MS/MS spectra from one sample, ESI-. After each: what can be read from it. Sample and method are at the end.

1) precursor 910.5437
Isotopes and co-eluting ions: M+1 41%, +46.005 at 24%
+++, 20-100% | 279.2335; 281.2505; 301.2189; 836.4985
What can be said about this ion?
Tentative composition C48H81NO13P-. This scan alone may not settle the call. Observed at 3.9 min. CE 30.

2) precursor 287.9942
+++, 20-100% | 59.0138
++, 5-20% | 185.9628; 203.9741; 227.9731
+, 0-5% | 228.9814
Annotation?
Precursor loses C2H4O2 to 227.9731. Formula candidates: C10H8Cl2N3O3- (72% of fragment height); C8H8N3O5P2- (77% of fragment height). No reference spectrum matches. Observed at 3.9 min. CE 30.

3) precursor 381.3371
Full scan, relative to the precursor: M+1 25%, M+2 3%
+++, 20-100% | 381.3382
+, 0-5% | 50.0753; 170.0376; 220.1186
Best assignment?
The ion is C24H45O3-. This scan alone may not settle the call. Observed at 3.9 min. CE 30.

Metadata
Sample origin: Caenorhabditis elegans
MS platform: Thermo Orbitrap ID-X Tribrid
Medium: NGM plates with OP50, 51 mM NaCl
Genotype: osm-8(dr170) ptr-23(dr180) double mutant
Time: day 1 adult
Method: negative mode lipidomics, C18
Material: whole worms (day 1 adults)
Sample: sample source: C.Elegans tissue
Dataset: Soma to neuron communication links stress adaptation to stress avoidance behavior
